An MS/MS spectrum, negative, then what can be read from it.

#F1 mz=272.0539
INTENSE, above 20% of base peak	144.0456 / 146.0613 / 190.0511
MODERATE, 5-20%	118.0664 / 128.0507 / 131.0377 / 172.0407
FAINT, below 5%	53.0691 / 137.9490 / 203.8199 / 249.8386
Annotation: No confident match or formula.
